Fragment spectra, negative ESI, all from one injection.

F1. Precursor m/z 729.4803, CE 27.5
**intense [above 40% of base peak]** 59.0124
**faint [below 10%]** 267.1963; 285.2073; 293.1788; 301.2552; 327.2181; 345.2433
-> Ranked ion formulas (unconfirmed): C40H65N4O8-, score 0.12.

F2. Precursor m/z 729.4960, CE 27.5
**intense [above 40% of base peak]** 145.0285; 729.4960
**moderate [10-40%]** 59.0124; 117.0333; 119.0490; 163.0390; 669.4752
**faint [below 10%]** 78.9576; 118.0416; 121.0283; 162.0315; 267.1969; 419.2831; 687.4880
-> Mass differences fit C2H2O to 687.4880, C2H4O2 to 669.4752. Fragments with one fitting formula: 118.0416 C6H4N3-.

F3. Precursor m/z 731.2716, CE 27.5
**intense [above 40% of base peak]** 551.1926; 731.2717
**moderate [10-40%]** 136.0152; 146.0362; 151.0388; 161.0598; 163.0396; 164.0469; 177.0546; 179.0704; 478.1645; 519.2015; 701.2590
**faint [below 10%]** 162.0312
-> No annotation.

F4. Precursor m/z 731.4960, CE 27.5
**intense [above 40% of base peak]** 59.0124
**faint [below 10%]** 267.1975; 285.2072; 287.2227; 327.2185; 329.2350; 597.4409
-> Ranked ion formulas (unconfirmed): C40H67N4O8-, score 0.16.

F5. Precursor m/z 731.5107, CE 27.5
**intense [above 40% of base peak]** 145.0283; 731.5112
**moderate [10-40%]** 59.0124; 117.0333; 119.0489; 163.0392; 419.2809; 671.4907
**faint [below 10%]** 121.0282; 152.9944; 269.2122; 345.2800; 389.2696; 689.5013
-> Mass differences fit C2H2O to 689.5013, C2H4O2 to 671.4907.

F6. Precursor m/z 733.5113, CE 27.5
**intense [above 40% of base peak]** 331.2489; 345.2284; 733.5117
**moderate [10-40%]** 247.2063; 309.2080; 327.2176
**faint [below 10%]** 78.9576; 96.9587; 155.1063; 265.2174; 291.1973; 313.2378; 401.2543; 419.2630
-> Ranked ion formulas (unconfirmed): C40H69N4O8-, score 0.18.

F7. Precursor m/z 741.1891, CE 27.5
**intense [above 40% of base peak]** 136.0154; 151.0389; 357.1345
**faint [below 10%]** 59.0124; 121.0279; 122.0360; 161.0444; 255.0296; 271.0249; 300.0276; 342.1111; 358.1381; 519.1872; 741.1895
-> Ranked ion formulas (unconfirmed): C33H33N4O16-, score 0.11.

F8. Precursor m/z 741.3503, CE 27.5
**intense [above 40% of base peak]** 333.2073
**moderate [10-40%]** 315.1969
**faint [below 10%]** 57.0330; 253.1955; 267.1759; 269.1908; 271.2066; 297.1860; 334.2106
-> Ranked ion formulas (unconfirmed): C41H49N4O9-, score 0.14.

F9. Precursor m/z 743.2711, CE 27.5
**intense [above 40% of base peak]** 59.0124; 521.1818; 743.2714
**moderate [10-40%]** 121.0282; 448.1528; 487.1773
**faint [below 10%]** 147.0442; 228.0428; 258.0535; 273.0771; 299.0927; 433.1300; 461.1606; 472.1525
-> Tentative composition C41H43O13-. Confidence 0.59.
Fragment ions: m/z 743.2714 C41H43O13- (precursor); m/z 521.1818 C29H29O9-; m/z 487.1773 C29H27O7-; m/z 461.1606 C27H25O7-; m/z 448.1528 C26H24O7-•; m/z 433.1300 C25H21O7-; m/z 299.0927 C17H15O5-; m/z 273.0771 C15H13O5-

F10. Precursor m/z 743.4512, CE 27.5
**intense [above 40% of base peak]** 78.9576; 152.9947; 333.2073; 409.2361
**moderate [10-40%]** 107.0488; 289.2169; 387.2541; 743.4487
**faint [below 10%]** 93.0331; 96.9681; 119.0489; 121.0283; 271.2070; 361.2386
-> Ion formula C39H68O11P-; adduct and structure open.

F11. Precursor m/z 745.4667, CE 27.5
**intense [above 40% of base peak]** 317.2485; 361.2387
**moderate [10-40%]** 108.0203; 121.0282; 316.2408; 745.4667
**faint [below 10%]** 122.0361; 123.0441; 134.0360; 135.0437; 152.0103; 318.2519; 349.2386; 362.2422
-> Fragments with one fitting formula: 122.0361 C5H4N3O-, 108.0203 C4H2N3O-.

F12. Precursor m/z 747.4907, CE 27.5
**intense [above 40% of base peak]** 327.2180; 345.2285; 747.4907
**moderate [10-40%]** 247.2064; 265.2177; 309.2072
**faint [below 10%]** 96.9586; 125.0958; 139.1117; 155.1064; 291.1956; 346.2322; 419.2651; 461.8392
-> Ranked ion formulas (unconfirmed): C40H67N4O9-, score 0.16.

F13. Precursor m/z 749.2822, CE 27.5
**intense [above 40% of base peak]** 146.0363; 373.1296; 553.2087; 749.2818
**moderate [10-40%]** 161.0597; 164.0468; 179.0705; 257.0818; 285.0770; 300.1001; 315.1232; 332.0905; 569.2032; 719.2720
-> Tentative composition C40H45O14-. Confidence 0.59.
Fragment ions: m/z 749.2818 C40H45O14- (precursor); m/z 719.2720 C39H43O13-; m/z 569.2032 C30H33O11-; m/z 553.2087 C30H33O10-; m/z 373.1296 C20H21O7-; m/z 332.0905 C17H16O7-•; m/z 315.1232 C18H19O5-; m/z 300.1001 C17H16O5-•; m/z 285.0770 C16H13O5-; m/z 257.0818 C15H13O4-

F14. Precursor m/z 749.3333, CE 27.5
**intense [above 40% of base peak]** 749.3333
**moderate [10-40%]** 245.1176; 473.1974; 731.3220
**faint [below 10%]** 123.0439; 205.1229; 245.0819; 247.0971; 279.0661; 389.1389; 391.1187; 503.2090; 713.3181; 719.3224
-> Mass differences fit H2O to 731.3220, CH2O to 719.3224.

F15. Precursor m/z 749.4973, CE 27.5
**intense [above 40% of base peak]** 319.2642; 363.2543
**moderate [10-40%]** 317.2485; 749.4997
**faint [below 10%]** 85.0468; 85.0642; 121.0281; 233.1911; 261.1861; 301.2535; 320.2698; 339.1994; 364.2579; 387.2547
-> Unassigned.

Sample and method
Species named by the depositors: Ginkgo biloba
Instrument: Q Exactive
Project: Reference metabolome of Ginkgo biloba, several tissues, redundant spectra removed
